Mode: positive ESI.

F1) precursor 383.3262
348.2907/1000 = C22H38NO2+, 365.3165/959 = C22H41N2O2+, 231.2109/720, 249.2206/567 = C17H29O+, 381.2596/505, 178.1221/454 = C11H16NO+, 330.2804/448 = C22H36NO+, 259.2055/422, 161.0950/417 = C11H13O+, 119.0852/349 = C9H11+, 366.3142/291, 133.1009/290 = C10H13+, 95.0859/287 = C7H11+, 381.2256/281, 147.0774/271, 302.2477/271 = C20H32NO+, 276.2333/264, 105.0682/262
ID: Best ion formula, uncertain: C22H43N2O3+. Estimated probability 0.56. Retention time: 286 s.

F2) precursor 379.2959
379.2956/1000 = C22H39N2O3+ precursor, 362.2712/515, 344.2591/493 = C22H34NO2+, 361.2846/331 = C22H37N2O2+, 95.0849/313 = C7H11+, 245.1908/211 = C17H25O+, 203.1789/196 = C15H23+, 227.1796/169, 194.1189/168, 147.1166/164 = C11H15+, 363.2711/162, 119.0853/145 = C9H11+, 154.0861/129 = C8H12NO2+, 255.1750/128, 263.2015/125 = C17H27O2+, 107.0850/125 = C8H11+, 161.1321/120 = C12H17+, 161.0954/119 = C11H13O+
ID: The ion is C22H39N2O3+. Estimated probability 0.94. Retention time: 289 s.

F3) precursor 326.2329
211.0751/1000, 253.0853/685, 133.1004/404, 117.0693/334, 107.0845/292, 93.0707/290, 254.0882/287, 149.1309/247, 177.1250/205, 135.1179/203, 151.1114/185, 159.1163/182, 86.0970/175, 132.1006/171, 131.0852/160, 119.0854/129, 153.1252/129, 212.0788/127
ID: The ion is C18H32NO4+. This scan alone may not settle the call. Some main peaks are unassigned, so the spectrum may be mixed. Retention time: 289 s.

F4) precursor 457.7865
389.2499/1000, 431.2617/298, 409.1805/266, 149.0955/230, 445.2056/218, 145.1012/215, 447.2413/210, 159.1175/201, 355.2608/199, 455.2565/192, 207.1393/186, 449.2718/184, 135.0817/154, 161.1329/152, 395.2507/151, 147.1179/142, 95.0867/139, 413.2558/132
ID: Low-mass fragments fit 161.1329 C12H17+, 159.1175 C12H15+, 145.1012 C11H13+. No confident formula. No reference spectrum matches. Retention time: 291 s.

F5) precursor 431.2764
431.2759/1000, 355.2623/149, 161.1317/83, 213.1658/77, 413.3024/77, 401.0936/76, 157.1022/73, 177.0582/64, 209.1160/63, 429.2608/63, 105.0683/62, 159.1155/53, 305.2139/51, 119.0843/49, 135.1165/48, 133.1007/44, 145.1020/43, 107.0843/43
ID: Best ion formula, uncertain: C24H40NaO5+. Retention time: 293 s.

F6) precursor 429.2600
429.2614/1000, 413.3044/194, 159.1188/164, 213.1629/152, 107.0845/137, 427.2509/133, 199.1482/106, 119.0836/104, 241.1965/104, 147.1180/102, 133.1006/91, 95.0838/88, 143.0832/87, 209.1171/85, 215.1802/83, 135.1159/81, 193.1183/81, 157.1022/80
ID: The ion is C24H38NaO5+. This scan alone may not settle the call. Retention time: 297 s.

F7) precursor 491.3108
255.1703/1000 = C13H23N2O3+, 473.2987/985 = C27H41N2O5+, 130.0847/505, 405.2349/436, 327.1943/403 = C21H27O3+, 183.1854/392 = C11H23N2+, 128.0706/362 = C6H10NO2+, 84.0803/341 = C5H10N+, 404.2310/334 = C22H32N2O5+•, 474.3047/316, 304.1555/296 = C17H22NO4+, 128.1076/290 = C7H14NO+, 491.3154/268, 147.1152/266, 355.2639/257 = C24H35O2+, 489.3130/253, 259.1331/244 = C16H19O3+, 377.2397/236
ID: Best ion formula, uncertain: C27H43N2O6+. This scan alone may not settle the call. Estimated probability 0.79. Retention time: 298 s.

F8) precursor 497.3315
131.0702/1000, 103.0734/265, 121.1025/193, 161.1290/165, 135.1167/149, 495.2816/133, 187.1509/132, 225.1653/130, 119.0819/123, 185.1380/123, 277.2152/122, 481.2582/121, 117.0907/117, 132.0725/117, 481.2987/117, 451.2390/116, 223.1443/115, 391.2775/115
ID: Best ion formula, uncertain: C24H49O10+. Another ion of the same compound would help confirm this. Retention time: 299 s.

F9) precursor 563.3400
563.3398/1000, 491.3194/381, 492.3220/99, 561.3343/46, 95.0833/34, 505.3383/31, 147.1132/30 = C6H15N2O2+, 545.3447/30, 155.1238/27, 215.1384/24 = C10H19N2O3+, 109.1034/24, 411.2101/24, 105.0676/23, 501.2754/22, 107.0841/22, 187.1502/22, 355.2640/22 = C24H35O2+, 445.2464/21
ID: Best ion formula, uncertain: C27H48N4NaO7+. Estimated probability 0.52. Retention time: 305 s.

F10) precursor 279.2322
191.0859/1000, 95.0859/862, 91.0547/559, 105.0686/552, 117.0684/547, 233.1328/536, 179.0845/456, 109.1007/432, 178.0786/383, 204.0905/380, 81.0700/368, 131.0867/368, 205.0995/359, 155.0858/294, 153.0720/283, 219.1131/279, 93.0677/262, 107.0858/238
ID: Best ion formula, uncertain: C18H31O2+. Some main peaks are unassigned, so the spectrum may be mixed. Retention time: 306 s.

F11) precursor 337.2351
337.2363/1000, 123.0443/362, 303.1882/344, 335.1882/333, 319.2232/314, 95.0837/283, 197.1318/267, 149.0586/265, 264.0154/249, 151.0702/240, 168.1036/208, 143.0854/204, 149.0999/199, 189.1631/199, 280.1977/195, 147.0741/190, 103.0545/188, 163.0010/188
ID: Best ion formula, uncertain: C20H33O4+. This scan alone may not settle the call. Some main peaks are unassigned, so the spectrum may be mixed. Retention time: 310 s.

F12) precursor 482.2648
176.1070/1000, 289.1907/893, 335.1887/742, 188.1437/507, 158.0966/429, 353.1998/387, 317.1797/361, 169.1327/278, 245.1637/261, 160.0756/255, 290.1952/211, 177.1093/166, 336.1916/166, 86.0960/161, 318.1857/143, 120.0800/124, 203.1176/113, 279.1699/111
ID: Low-mass fragments fit 158.0966 C11H12N+, 120.0800 C8H10N+, 86.0960 C5H12N+. Formula candidates: C27H36N3O5+ 0.27. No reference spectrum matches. Retention time: 310 s.

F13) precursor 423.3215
114.0897/1000, 131.1169/932 = C6H15N2O+, 257.1900/916, 405.3106/680 = C24H41N2O3+, 131.0851/573 = C10H11+, 229.1963/572, 157.0978/570 = C7H13N2O2+, 159.1139/529, 115.0872/527 = C5H11N2O+, 387.2996/468 = C24H39N2O2+, 161.0944/438, 105.0702/431 = C8H9+, 145.1007/430 = C11H13+, 135.0810/375 = C9H11O+, 145.0641/355 = C10H9O+, 147.0795/355 = C10H11O+, 158.1017/355, 119.0843/353
ID: C24H43N2O4+; most likely C24H42N2O4 as [M+H]+. No structure assigned. This scan alone may not settle the call. Estimated probability 0.73. Retention time: 313 s.

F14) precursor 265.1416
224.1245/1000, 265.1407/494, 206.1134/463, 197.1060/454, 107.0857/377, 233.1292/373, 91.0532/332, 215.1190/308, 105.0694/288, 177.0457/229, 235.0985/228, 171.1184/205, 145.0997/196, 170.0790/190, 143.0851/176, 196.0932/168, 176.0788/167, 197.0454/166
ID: Best ion formula, uncertain: C15H21O4+. This scan alone may not settle the call. Some main peaks are unassigned, so the spectrum may be mixed. Retention time: 316 s.

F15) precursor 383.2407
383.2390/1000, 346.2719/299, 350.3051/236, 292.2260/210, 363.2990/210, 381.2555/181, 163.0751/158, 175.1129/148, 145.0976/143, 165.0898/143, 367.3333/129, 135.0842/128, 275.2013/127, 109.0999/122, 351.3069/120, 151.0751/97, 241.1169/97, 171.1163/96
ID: Low-mass fragments fit 171.1163 C13H15+. No confident formula. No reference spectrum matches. Retention time: 318 s.

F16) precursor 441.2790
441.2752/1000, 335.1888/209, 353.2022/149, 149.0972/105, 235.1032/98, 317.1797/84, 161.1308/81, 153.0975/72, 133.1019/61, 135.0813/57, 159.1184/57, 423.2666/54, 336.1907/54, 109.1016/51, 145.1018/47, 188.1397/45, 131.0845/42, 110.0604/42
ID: Neutral losses: H2O to 423.2666. Low-mass fragments fit 145.1018 C11H13+, 133.1019 C10H13+, 131.0845 C10H11+, 110.0604 C6H8NO+, 109.1016 C8H13+. No confident formula. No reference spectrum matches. Retention time: 321 s.

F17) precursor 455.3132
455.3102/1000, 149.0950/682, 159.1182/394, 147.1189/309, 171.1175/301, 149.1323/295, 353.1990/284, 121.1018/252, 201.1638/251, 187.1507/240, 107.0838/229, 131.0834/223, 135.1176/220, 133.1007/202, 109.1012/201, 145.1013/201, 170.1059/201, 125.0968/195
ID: Low-mass fragments fit 171.1175 C13H15+, 149.1323 C11H17+, 145.1013 C11H13+, 135.1176 C10H15+, 133.1007 C10H13+, 125.0968 C8H13O+, 121.1018 C9H13+, 109.1012 C8H13+. No confident formula. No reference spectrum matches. Retention time: 321 s.

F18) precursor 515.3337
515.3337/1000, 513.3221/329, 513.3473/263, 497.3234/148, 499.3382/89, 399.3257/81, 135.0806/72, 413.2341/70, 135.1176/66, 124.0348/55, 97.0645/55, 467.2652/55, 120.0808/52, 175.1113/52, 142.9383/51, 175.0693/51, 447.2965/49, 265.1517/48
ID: Best ion formula, uncertain: C26H47N2O8+. This scan alone may not settle the call. Retention time: 322 s.

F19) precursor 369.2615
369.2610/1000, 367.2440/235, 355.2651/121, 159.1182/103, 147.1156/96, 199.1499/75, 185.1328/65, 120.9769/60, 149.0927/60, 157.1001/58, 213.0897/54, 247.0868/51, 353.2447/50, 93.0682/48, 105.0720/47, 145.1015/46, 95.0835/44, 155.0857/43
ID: Best ion formula, uncertain: C21H37O5+. This scan alone may not settle the call. Retention time: 324 s.

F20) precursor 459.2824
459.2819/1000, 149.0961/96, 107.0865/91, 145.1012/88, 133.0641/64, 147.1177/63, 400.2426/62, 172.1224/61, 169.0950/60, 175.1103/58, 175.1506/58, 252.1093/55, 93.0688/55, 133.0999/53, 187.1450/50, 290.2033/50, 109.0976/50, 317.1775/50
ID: Best ion formula, uncertain: C24H40N2NaO5+. Another ion of the same compound would help confirm this. Retention time: 324 s.

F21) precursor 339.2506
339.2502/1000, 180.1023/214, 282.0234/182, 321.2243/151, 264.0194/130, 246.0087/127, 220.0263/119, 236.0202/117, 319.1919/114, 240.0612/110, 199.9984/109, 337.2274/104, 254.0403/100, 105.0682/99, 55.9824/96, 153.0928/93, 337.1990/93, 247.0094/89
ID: Best ion formula, uncertain: C20H35O4+. This scan alone may not settle the call. Some main peaks are unassigned, so the spectrum may be mixed. Retention time: 328 s.

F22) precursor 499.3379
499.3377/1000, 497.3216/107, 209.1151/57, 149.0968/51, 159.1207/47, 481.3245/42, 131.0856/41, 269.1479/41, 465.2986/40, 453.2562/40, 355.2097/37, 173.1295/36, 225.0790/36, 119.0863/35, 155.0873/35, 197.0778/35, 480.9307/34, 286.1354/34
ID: Low-mass fragments fit 149.0968 C10H13O+, 131.0856 C10H11+, 119.0863 C9H11+. No confident formula. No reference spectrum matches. Retention time: 328 s.

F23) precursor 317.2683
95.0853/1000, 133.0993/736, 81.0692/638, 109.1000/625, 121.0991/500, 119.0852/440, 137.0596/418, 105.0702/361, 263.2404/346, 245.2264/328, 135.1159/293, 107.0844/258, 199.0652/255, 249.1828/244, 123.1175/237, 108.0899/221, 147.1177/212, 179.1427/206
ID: The ion is C18H37O4+. Retention time: 330 s.

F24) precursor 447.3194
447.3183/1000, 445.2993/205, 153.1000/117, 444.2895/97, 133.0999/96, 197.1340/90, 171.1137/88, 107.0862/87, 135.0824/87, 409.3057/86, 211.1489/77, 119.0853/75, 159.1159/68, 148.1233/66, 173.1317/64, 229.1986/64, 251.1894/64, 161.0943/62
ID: Low-mass fragments fit 173.1317 C13H17+, 159.1159 C12H15+, 119.0853 C9H11+, 107.0862 C8H11+. No confident formula. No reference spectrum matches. Retention time: 331 s.

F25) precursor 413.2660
413.2668/1000 = C24H38NaO4+ precursor, 133.1014/279 = C10H13+, 105.0690/216 = C8H9+, 109.0990/205, 213.1640/203 = C16H21+, 341.2333/203, 159.1175/192 = C12H15+, 107.0865/190, 395.2975/180, 149.1339/179, 161.1317/178 = C12H17+, 121.1015/177 = C9H13+, 397.3092/173, 271.2077/170, 201.1600/169, 411.2461/167, 119.0857/165 = C9H11+, 147.1171/165 = C11H15+
ID: C24H38NaO4+; most likely C24H38O4 as [M+Na]+. No structure assigned. Class: Steroids and steroid derivatives. Estimated probability 0.84. Retention time: 334 s.
Candidates for C24H38O4 [M+Na]+, with the chance of each: Apocholic acid, CC(CCC(=O)O)C1CCC2=C3CCC4CC(O)CCC4(C)C3CC(O)C21C: 25%; not listed: 75%

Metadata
Organism: Mus musculus
MS platform: maXis
Study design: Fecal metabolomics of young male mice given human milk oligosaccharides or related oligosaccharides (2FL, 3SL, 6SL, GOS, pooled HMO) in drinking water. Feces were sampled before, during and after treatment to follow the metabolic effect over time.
Sample metadata: material: feces; treatment stage: Post-treatment; time: day after treatment: d13; method: C18 reverse phase, positive ESI LC-MS/MS; treatment: 6SL in drinking water
Accession: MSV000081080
